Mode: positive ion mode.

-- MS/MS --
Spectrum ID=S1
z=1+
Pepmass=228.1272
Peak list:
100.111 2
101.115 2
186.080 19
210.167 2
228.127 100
[M+H]+ of C9H17N5S, probably Ametryn, CCNc1nc(NC(C)C)nc(SC)n1. Class: Triazines. It comes off at 342 s.
Peak formulas, by exact mass: m/z 100.111 C6H14N+ (C3H4N4S lost); m/z 186.080 C6H12N5S+ (C3H6 lost); m/z 228.127 precursor
Chance of each structure for C9H17N5S [M+H]+: Ametryn, CCNc1nc(NC(C)C)nc(SC)n1: 0.87; not listed: 0.13

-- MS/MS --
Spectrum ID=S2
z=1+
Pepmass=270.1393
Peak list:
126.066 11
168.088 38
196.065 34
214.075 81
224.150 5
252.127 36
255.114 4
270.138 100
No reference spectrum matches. Formula: undetermined. Fragments with one fitting formula: 168.088 C6H10N5O+, 126.066 C5H8N3O+. It comes off at 373 s.

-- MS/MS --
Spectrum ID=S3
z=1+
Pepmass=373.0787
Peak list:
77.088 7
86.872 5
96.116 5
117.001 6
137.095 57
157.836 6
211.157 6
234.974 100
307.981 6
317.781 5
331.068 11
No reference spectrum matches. Ranked ion formulas (unconfirmed): C20H22BrO2+ 0.57. Assuming C20H22BrO2+: peaks explained: 331.068 C18H20BrO+, 234.974 C11H8BrO+, 137.095 C9H13O+. Neutral losses: C2H2O to 331.068. It comes off at 547 s.

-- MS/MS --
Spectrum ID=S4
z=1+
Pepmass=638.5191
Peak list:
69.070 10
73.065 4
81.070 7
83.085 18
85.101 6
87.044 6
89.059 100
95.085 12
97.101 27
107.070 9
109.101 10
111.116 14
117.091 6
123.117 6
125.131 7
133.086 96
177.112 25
Tentatively CCCCCCCCC=CCCCCCCCCOCCOCCOCCOCCOCCOCCOCCOCCO or a related isomer (C34H68O9, [M+NH4]+). Class: Organooxygen compounds. It comes off at 669 s.
Peak formulas, by exact mass: m/z 69.070 C5H9+; m/z 73.065 C4H9O+; m/z 81.070 C6H9+; m/z 83.085 C6H11+; m/z 85.101 C6H13+; m/z 87.044 C4H7O2+; m/z 95.085 C7H11+; m/z 97.101 C7H13+; m/z 107.070 C4H11O3+; m/z 109.101 C8H13+; m/z 111.116 C8H15+; m/z 117.091 C6H13O2+; m/z 123.117 C9H15+; m/z 125.131 C9H17+
Chance of each structure for C34H68O9 [M+NH4]+: CCCCCCCCC=CCCCCCCCCOCCOCCOCCOCCOCCOCCOCCOCCO: 0.52; CCCCCCCCC=CCCCCCCCCC(O)COCCOCCOCCOCCOCCOCCOCCO: 0.06; not listed: 0.42

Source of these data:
MS platform: LTQ Orbitrap Elite
This injection: material: sea spray aerosol on filter; run type: standard
Study: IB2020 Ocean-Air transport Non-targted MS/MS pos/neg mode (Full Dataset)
